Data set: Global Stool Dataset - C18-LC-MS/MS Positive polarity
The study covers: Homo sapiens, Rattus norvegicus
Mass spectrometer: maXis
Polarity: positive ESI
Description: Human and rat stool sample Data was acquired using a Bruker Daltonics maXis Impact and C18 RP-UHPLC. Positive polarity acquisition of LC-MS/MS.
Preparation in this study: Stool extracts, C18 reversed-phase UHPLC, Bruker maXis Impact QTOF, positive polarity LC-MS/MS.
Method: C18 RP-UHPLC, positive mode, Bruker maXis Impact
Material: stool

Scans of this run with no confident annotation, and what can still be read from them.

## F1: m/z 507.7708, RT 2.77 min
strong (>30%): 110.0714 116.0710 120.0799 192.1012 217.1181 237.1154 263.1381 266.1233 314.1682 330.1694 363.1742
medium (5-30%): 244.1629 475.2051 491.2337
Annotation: Fragments with one fitting formula: 120.0799 C8H10N+, 116.0710 C5H10NO2+.

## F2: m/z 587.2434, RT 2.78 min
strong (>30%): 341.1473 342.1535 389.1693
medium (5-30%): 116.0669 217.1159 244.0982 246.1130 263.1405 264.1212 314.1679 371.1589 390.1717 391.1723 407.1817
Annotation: Losses from the precursor: C6H12O6 to 407.1817, C12H20O10 to 263.1405.

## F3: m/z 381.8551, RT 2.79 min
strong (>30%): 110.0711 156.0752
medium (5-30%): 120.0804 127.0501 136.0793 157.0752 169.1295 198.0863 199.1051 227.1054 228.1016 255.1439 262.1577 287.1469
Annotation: Fragments with one fitting formula: 157.0752 C10H9N2+, 120.0804 C8H10N+.

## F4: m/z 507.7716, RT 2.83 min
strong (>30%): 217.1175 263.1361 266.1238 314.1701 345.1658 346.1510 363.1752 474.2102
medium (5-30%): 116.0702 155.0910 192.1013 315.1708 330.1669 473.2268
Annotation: Fragments with one fitting formula: 116.0702 C5H10NO2+.

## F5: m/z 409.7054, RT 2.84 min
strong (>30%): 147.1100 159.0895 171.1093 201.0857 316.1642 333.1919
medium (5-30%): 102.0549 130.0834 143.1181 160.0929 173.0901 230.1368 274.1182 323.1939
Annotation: Fragments with one fitting formula: 143.1181 C7H15N2O+, 102.0549 C4H8NO2+.

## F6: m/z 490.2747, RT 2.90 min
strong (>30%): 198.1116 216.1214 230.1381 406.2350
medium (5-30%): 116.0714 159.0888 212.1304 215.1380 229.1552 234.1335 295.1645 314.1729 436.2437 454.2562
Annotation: Best ion formula, uncertain: C22H40N3O9+. A better scan would help confirm this. Confidence 0.51.
Assigned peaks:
- 454.2562 C22H36N3O7+ (2 H2O lost)
- 436.2437 C22H34N3O6+ (3 H2O lost)
- 406.2350 C21H32N3O5+ (CH8O4 lost)
- 314.1729 C19H24NO3+
- 295.1645 C15H23N2O4+
- 234.1335 C10H20NO5+
- 230.1381 C11H20NO4+
- 229.1552 C11H21N2O3+
- 216.1214 C10H18NO4+
- 215.1380 C10H19N2O3+
- 212.1304 C14H16N2+•
- 198.1116 C10H16NO3+
- 116.0714 C5H10NO2+

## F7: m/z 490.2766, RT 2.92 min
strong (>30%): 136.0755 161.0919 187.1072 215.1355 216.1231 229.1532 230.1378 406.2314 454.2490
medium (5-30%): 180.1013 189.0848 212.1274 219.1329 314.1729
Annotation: Best ion formula, uncertain: C22H40N3O9+. A better scan would help confirm this. Confidence 0.73.
Assigned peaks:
- 406.2314 C21H32N3O5+ (CH8O4 lost)
- 314.1729 C19H24NO3+
- 230.1378 C11H20NO4+
- 229.1532 C11H21N2O3+
- 219.1329 C9H19N2O4+
- 216.1231 C10H18NO4+
- 212.1274 C11H18NO3+
- 187.1072 C8H15N2O3+
- 180.1013 C10H14NO2+
- 161.0919 C6H13N2O3+
- 136.0755 C8H10NO+

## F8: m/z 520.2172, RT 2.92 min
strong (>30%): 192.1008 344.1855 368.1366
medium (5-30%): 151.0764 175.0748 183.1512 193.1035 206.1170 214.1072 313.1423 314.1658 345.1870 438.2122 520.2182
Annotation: Best ion formula, uncertain: C26H34NO10+. Confidence 0.80.
Assigned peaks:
- 520.2182 C26H34NO10+ (precursor)
- 438.2122 C22H32NO8+ (C4H2O2 lost)
- 344.1855 C20H26NO4+
- 314.1658 C23H22O+•
- 313.1423 C19H21O4+
- 214.1072 C10H16NO4+
- 206.1170 C12H16NO2+
- 192.1008 C11H14NO2+
- 175.0748 C11H11O2+

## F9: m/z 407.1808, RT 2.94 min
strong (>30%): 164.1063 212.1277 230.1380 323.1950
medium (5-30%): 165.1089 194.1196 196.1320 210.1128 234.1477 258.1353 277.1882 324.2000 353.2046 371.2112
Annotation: Best ion formula, uncertain: C20H27N2O7+. Another ion of the same compound would help confirm this. Confidence 0.85.
Assigned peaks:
- 323.1950 C17H27N2O4+ (C3O3 lost)
- 258.1353 C15H18N2O2+•
- 234.1477 C14H20NO2+
- 230.1380 C11H20NO4+
- 212.1277 C11H18NO3+
- 210.1128 C11H16NO3+
- 196.1320 C11H18NO2+
- 164.1063 C10H14NO+

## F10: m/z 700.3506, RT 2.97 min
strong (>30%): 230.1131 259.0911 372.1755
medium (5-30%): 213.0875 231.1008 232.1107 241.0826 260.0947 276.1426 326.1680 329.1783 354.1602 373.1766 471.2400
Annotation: [M+H]+ of C30H49N7O12; a weak lead is CCC(C)C(NC(=O)C(CCC(=O)O)NC(=O)C(N)CCC(=O)O)C(=O)NC(C(=O)N1CCCC1C(=O)NC(CC(N)=O)C(=O)O)C(C)C or something close to it. Confidence 0.52.
Ranked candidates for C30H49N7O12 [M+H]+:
- 0.33 CCC(C)C(NC(=O)C(CCC(=O)O)NC(=O)C(N)CCC(=O)O)C(=O)NC(C(=O)N1CCCC1C(=O)NC(CC(N)=O)C(=O)O)C(C)C
- 0.67 something else
Assigned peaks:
- 259.0911 C10H15N2O6+
- 232.1107 C17H14N+
- 231.1008 C14H15O3+

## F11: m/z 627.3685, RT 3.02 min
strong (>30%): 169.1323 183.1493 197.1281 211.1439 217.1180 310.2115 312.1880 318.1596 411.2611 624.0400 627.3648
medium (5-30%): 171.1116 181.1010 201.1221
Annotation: [M+H]+ of C29H50N6O9; a weak lead is CCC(C)C(NC(=O)C1CCCN1C(=O)C(N)C(C)C)C(=O)NC(C(=O)N1CCCC1C(=O)NC(C(=O)O)C(C)O)C(C)O or something close to it. Likely class: Polypeptides. Confidence 0.52.
Ranked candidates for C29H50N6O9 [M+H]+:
- 0.38 CCC(C)C(NC(=O)C1CCCN1C(=O)C(N)C(C)C)C(=O)NC(C(=O)N1CCCC1C(=O)NC(C(=O)O)C(C)O)C(C)O
- 0.04 CC(C)CC(NC(=O)C1CCCN1C(=O)C(N)C(C)C)C(=O)NC(C(=O)N1CCCC1C(=O)NC(C(=O)O)C(C)O)C(C)O (in silico)
- 0.58 something else
Assigned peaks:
- 627.3648 C29H51N6O9+ (precursor)
- 312.1880 C10H26N5O6+
- 310.2115 C16H28N3O3+
- 211.1439 C11H19N2O2+
- 201.1221 C9H17N2O3+
- 197.1281 C10H17N2O2+
- 183.1493 C10H19N2O+
- 181.1010 C14H13+
- 171.1116 C8H15N2O2+
- 169.1323 C9H17N2O+

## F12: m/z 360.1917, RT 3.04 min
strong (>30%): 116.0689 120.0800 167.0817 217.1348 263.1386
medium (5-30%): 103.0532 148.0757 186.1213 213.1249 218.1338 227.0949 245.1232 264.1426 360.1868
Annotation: [M+H]+ of C19H25N3O4; a weak lead is Pro-Phe-Pro, O=C(NC(Cc1ccccc1)C(=O)N1CCCC1C(=O)O)C1CCCN1 or something close to it. Confidence 0.53.
Ranked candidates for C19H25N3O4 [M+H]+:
- 0.53 Pro-Phe-Pro, O=C(NC(Cc1ccccc1)C(=O)N1CCCC1C(=O)O)C1CCCN1
- 0.08 Phe-Pro-Pro, NC(Cc1ccccc1)C(=O)N1CCCC1C(=O)N1CCCC1C(=O)O
- 0.39 something else
Assigned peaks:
- 360.1868 C19H26N3O4+ (precursor)
- 263.1386 C14H19N2O3+ (C5H7NO lost)
- 227.0949 C14H13NO2+•
- 213.1249 C13H15N3+•
- 167.0817 C8H11N2O2+
- 148.0757 C9H10NO+
- 120.0800 C8H10N+
- 103.0532 C8H7+

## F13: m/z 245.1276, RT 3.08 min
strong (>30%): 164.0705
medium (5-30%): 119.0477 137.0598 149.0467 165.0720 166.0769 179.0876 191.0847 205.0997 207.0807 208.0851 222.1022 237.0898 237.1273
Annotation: Ion C14H17N2O2+, likely [M+H]+ of C14H16N2O2; structure open. Confidence 0.70.
Assigned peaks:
- 164.0705 C9H10NO2+ (C5H7N lost)
- 149.0467 C8H7NO2+•
- 137.0598 C8H9O2+

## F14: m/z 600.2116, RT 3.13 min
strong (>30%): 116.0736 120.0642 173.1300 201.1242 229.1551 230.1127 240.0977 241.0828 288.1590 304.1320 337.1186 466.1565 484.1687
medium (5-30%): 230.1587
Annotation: Fragments with one fitting formula: 120.0642 C4H10NO3+.

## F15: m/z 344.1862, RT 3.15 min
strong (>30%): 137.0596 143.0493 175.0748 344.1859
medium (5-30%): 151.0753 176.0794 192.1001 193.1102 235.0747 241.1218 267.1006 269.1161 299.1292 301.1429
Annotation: Likely Tembetarine, COc1ccc(CC2c3cc(O)c(OC)cc3CC[N+]2(C)C)cc1O or a close isomer (C20H26NO4, [M]+). Confidence 0.87.
Ranked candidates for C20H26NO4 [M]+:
- 0.06 COc1cc(CC2c3cc(O)c(OC)cc3CC[N+]2(C)C)ccc1O
- 0.05 Tembetarine, COc1ccc(CC2c3cc(O)c(OC)cc3CC[N+]2(C)C)cc1O
- 0.04 COc1ccc(CC2c3cc(OC)c(O)cc3CC[N+]2(C)C)cc1O
- 0.85 something else
Assigned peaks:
- 344.1859 C20H26NO4+ (precursor)
- 301.1429 C18H21O4+ (C2H5N lost)
- 299.1292 C18H19O4+ (C2H7N lost)
- 269.1161 C17H17O3+ (C3H9NO lost)
- 267.1006 C17H15O3+ (C3H11NO lost)
- 241.1218 C16H17O2+
- 193.1102 C11H15NO2+•
- 192.1001 C11H14NO2+
- 175.0748 C11H11O2+
- 151.0753 C9H11O2+
- 143.0493 C10H7O+
- 137.0596 C8H9O2+

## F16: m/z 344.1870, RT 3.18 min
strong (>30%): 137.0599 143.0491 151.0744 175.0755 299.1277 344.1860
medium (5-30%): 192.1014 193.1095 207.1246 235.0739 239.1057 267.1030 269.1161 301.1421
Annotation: Likely Tembetarine, COc1ccc(CC2c3cc(O)c(OC)cc3CC[N+]2(C)C)cc1O or a close isomer (C20H26NO4, [M]+). Likely class: Isoquinolines and derivatives. Confidence 0.88.
Ranked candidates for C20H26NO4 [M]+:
- 0.06 COc1cc(CC2c3cc(O)c(OC)cc3CC[N+]2(C)C)ccc1O
- 0.05 Tembetarine, COc1ccc(CC2c3cc(O)c(OC)cc3CC[N+]2(C)C)cc1O
- 0.04 COc1ccc(CC2c3cc(OC)c(O)cc3CC[N+]2(C)C)cc1O
- 0.85 something else
Assigned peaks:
- 344.1860 C20H26NO4+ (precursor)
- 301.1421 C18H21O4+ (C2H5N lost)
- 299.1277 C18H19O4+ (C2H7N lost)
- 269.1161 C17H17O3+ (C3H9NO lost)
- 267.1030 C17H15O3+ (C3H11NO lost)
- 239.1057 C16H15O2+
- 207.1246 C12H17NO2+•
- 193.1095 C11H15NO2+•
- 192.1014 C11H14NO2+
- 175.0755 C11H11O2+
- 151.0744 C9H11O2+
- 143.0491 C10H7O+
- 137.0599 C8H9O2+

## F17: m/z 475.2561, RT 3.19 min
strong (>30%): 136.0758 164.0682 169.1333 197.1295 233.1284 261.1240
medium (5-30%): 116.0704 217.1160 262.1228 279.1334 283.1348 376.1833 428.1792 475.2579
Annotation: Ion C24H35N4O6+, likely [M+H]+ of C24H34N4O6; structure open. A better scan would help confirm this. Confidence 0.74.
Ranked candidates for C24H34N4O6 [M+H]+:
- 0.16 CC(C)C(N)C(=O)N1CCCC1C(=O)NC(Cc1ccc(O)cc1)C(=O)N1CCCC1C(=O)O (in silico)
- 0.84 something else
Assigned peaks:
- 475.2579 C24H35N4O6+ (precursor)
- 376.1833 C19H26N3O5+ (C5H9NO lost)
- 283.1348 C21H17N+•
- 279.1334 C14H19N2O4+
- 261.1240 C14H17N2O3+
- 233.1284 C13H17N2O2+
- 169.1333 C9H17N2O+
- 136.0758 C8H10NO+
- 116.0704 C5H10NO2+

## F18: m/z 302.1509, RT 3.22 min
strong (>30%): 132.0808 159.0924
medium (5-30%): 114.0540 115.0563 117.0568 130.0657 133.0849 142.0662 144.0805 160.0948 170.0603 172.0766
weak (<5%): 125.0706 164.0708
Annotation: Likely trp-pro, NC(Cc1c[nH]c2ccccc12)C(=O)N1CCCC1C(=O)O or a close isomer (C16H19N3O3, [M+H]+). Likely class: Carboxylic acids and derivatives. Confidence 0.83.
Ranked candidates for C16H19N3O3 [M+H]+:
- 0.83 trp-pro, NC(Cc1c[nH]c2ccccc12)C(=O)N1CCCC1C(=O)O
- 0.17 something else
Assigned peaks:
- 172.0766 C11H10NO+
- 170.0603 C11H8NO+
- 159.0924 C10H11N2+
- 144.0805 C10H10N+
- 132.0808 C9H10N+
- 130.0657 C9H8N+
- 125.0706 C6H9N2O+
- 114.0540 C5H8NO2+

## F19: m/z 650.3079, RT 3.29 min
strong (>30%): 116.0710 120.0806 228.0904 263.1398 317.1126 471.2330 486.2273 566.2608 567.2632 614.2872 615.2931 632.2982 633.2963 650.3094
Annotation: Best ion formula, uncertain: C27H45N7NaO10+. Another ion of the same compound would help confirm this. Confidence 0.72.
Assigned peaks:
- 650.3094 C27H45N7NaO10+ (precursor)
- 632.2982 C27H43N7NaO9+ (H2O lost)
- 120.0806 C8H10N+
- 116.0710 C5H10NO2+

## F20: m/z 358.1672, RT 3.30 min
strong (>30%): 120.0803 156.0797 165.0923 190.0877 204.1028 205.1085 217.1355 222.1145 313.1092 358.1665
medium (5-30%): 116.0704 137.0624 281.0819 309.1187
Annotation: Best ion formula, uncertain: C20H24NO5+. A better scan would help confirm this.

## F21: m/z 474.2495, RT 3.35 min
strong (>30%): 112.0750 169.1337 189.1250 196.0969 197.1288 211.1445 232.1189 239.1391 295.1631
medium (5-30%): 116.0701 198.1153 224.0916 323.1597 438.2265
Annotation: Losses from the precursor: 2 H2O to 438.2265. Fragments with one fitting formula: 116.0701 C5H10NO2+.

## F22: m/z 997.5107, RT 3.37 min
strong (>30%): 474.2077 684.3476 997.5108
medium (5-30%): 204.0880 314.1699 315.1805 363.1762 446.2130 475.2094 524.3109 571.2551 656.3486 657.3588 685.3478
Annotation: Ion C46H69N12O13+, likely [M+H]+ of C46H68N12O13; structure open. Confidence 0.71.
Ranked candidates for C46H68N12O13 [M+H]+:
- 0.08 CC(C)CC(NC(=O)C1CCCN1C(=O)C(CCC(N)=O)NC(=O)C(Cc1cnc[nH]1)NC(=O)C1CCCN1C(=O)C1CCC(=O)N1)C(=O)N1CCCC1C(=O)N1CCCC1C(=O)NC(C(=O)O)C(C)O (in silico)
- 0.03 CCC(C)C(NC(=O)C1CCCN1C(=O)C(CCC(N)=O)NC(=O)C(Cc1cnc[nH]1)NC(=O)C1CCCN1C(=O)C1CCC(=O)N1)C(=O)N1CCCC1C(=O)N1CCCC1C(=O)NC(C(=O)O)C(C)O (in silico)
- 0.89 something else
Assigned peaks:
- 997.5108 C46H69N12O13+ (precursor)
- 204.0880 C9H10N5O+

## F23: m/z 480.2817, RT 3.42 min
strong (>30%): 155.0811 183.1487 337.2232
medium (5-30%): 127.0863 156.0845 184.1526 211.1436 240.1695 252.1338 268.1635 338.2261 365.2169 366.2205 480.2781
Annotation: [M+H]+ of C23H37N5O6; a weak lead is CCC(C)C(NC(=O)C1CCCN1C(=O)CNC(=O)C1CCCN1)C(=O)N1CCCC1C(=O)O or something close to it. Likely class: Polypeptides. Confidence 0.55.
Ranked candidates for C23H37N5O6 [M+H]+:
- 0.55 CCC(C)C(NC(=O)C1CCCN1C(=O)CNC(=O)C1CCCN1)C(=O)N1CCCC1C(=O)O
- 0.03 CC(C)CC(NC(=O)C1CCCN1C(=O)CNC(=O)C1CCCN1)C(=O)N1CCCC1C(=O)O (in silico)
- 0.42 something else
Assigned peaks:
- 480.2781 C23H38N5O6+ (precursor)
- 365.2169 C18H29N4O4+
- 337.2232 C17H29N4O3+
- 268.1635 C13H22N3O3+
- 252.1338 C12H18N3O3+
- 240.1695 C12H22N3O2+
- 211.1436 C11H19N2O2+
- 183.1487 C10H19N2O+
- 155.0811 C7H11N2O2+
- 127.0863 C6H11N2O+

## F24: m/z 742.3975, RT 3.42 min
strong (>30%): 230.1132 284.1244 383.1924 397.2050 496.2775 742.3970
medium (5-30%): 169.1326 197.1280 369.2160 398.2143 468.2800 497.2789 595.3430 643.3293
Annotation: [M+H]+ of C33H55N7O12; a weak lead is CCC(C)C(NC(=O)C(CCC(=O)O)NC(=O)CNC(=O)C1CCCN1C(=O)C(N)C(C)C)C(=O)NC(C(=O)NC(CCC(=O)O)C(=O)O)C(C)C or something close to it. Confidence 0.60.
Ranked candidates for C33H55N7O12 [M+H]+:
- 0.60 CCC(C)C(NC(=O)C(CCC(=O)O)NC(=O)CNC(=O)C1CCCN1C(=O)C(N)C(C)C)C(=O)NC(C(=O)NC(CCC(=O)O)C(=O)O)C(C)C
- 0.03 CC(C)CC(NC(=O)C(CCC(=O)O)NC(=O)CNC(=O)C1CCCN1C(=O)C(N)C(C)C)C(=O)NC(C(=O)NC(CCC(=O)O)C(=O)O)C(C)C (in silico)
- 0.37 something else
Assigned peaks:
- 742.3970 C33H56N7O12+ (precursor)
- 643.3293 C28H47N6O11+ (C5H9NO lost)
- 369.2160 C22H29N2O3+
- 197.1280 C10H17N2O2+
- 169.1326 C9H17N2O+

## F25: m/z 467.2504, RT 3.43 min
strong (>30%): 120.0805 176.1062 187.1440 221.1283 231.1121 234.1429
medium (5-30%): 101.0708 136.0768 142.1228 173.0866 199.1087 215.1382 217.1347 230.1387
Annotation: Ion C22H35N4O7+, likely [M+H]+ of C22H34N4O7; structure open. Confidence 0.86.
Ranked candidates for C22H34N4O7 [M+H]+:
- 0.06 CC(C)CC(NC(=O)C(NC(=O)C(N)Cc1ccccc1)C(C)O)C(=O)NC(CO)C(=O)O (in silico)
- 0.04 CCC(C)C(NC(=O)C(NC(=O)C(N)Cc1ccccc1)C(C)O)C(=O)NC(CO)C(=O)O (in silico)
- 0.90 something else
Assigned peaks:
- 234.1429 C9H20N3O4+
- 231.1121 C13H15N2O2+
- 230.1387 C11H20NO4+
- 221.1283 C12H17N2O2+
- 215.1382 C10H19N2O3+
- 199.1087 C9H15N2O3+
- 187.1440 C9H19N2O2+
- 176.1062 C11H14NO+
- 142.1228 C8H16NO+
- 120.0805 C8H10N+
- 101.0708 C4H9N2O+

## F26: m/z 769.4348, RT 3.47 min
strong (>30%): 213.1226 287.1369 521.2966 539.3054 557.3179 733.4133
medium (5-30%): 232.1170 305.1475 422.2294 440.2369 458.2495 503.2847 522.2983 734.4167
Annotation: Losses from the precursor: 2 H2O to 733.4133.

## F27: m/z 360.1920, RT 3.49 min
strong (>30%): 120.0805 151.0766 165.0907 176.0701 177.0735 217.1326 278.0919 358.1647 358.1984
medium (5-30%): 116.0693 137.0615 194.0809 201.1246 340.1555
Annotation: Ion C19H26N3O4+, likely [M+H]+ of C19H25N3O4; structure open. Confidence 0.87.
Ranked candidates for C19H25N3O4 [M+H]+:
- 0.40 Pro-Phe-Pro, O=C(NC(Cc1ccccc1)C(=O)N1CCCC1C(=O)O)C1CCCN1
- 0.12 Phe-Pro-Pro, NC(Cc1ccccc1)C(=O)N1CCCC1C(=O)N1CCCC1C(=O)O
- 0.48 something else
Assigned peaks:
- 217.1326 C13H17N2O+
- 201.1246 C12H15N3+•
- 194.0809 C10H12NO3+
- 176.0701 C10H10NO2+
- 165.0907 C10H13O2+
- 120.0805 C8H10N+
- 116.0693 C5H10NO2+

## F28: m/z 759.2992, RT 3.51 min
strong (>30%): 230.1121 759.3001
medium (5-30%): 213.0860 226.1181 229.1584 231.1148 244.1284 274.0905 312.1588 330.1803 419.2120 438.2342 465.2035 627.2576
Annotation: Losses from the precursor: C5H8O4 to 627.2576.

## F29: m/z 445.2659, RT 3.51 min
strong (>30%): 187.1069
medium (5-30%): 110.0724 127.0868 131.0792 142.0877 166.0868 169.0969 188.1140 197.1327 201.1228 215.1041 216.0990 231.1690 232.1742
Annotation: Ion C20H37N4O7+, likely [M+H]+ of C20H36N4O7; structure open. Likely class: Polypeptides. A better scan would help confirm this. Confidence 0.92.
Ranked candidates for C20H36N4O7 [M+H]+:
- 0.15 CC(C)CC(NC(=O)C(NC(=O)C(N)CC(=O)O)C(C)C)C(=O)NC(C(=O)O)C(C)C (in silico)
- 0.04 CCC(C)C(NC(=O)C(NC(=O)C(N)CC(=O)O)C(C)C)C(=O)NC(C(=O)O)C(C)C (in silico)
- 0.81 something else
Assigned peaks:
- 231.1690 C11H23N2O3+
- 215.1041 C12H13N3O+•
- 201.1228 C9H17N2O3+
- 197.1327 C15H17+
- 187.1069 C8H15N2O3+
- 169.0969 C8H13N2O2+
- 166.0868 C9H12NO2+
- 127.0868 C6H11N2O+
